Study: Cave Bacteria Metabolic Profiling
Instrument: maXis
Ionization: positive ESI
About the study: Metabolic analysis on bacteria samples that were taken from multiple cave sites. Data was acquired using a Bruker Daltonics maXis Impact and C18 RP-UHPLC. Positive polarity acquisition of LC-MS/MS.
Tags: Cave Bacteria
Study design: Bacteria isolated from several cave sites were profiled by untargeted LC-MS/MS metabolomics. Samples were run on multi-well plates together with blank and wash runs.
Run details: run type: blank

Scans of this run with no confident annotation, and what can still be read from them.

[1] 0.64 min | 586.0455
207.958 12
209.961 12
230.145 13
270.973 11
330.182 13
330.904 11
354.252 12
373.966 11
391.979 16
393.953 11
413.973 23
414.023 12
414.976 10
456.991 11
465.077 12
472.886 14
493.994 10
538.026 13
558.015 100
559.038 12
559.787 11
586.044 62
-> Precursor loses HCN to 559.038, C2H4 to 558.015.

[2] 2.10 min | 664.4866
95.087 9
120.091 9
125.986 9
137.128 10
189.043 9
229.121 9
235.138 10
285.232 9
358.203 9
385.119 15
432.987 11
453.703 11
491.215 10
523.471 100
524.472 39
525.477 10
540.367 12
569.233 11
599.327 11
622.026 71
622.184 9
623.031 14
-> Probably PE 30:0, C35H70NO8P, as [M+H]+. Much of the strong signal is not assigned to this ion.

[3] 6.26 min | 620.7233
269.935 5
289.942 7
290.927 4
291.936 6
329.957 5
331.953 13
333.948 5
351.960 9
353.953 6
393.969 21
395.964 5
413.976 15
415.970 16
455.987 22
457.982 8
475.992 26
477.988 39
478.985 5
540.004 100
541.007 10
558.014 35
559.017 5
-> Reads as inorganic or metal-containing ion. Estimated probability 0.80.

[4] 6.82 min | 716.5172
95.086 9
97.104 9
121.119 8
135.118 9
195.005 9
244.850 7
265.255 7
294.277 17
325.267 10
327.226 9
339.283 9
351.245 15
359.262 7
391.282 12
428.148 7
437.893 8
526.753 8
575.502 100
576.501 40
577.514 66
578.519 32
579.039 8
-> Probably PE 34:2, C39H74NO8P, as [M+H]+. Estimated probability 0.79.
Peak assignments: 576.501: C36H66NO4+; 575.502: C37H67O4+; 391.282: C24H39O4+; 294.277: C19H36NO+; 265.255: C18H33O+; 195.005: C5H8O6P+; 135.118: C10H15+; 95.086: C7H11+

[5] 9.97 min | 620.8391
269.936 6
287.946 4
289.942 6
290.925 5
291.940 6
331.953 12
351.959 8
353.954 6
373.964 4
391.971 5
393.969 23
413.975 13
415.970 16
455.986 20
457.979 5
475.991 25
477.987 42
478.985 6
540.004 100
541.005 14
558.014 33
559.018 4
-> Reads as inorganic or metal-containing ion. Estimated probability 0.80.

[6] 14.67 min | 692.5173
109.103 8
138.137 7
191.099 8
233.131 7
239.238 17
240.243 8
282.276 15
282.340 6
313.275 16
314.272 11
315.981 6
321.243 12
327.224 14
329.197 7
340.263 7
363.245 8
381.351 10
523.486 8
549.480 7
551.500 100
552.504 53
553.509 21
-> Tentatively the lipid PE 32:0 (C37H74NO8P, [M+H]+). Estimated probability 0.62.
Peak assignments: 551.500: C35H67O4+; 321.243: C20H33O3+; 314.272: C18H36NO3+; 313.275: C19H37O3+; 239.238: C16H31O+

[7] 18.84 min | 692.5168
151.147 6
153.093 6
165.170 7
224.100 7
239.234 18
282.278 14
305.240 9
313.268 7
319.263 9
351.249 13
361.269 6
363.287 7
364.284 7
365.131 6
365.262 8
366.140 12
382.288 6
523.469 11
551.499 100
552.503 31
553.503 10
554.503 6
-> Tentatively the lipid PE 32:0 (C37H74NO8P, [M+H]+). Estimated probability 0.61.
Peak assignments: 364.284: C22H38NO3+; 363.287: C23H39O3+; 319.263: C21H35O2+; 282.278: C18H36NO+; 151.147: C11H19+
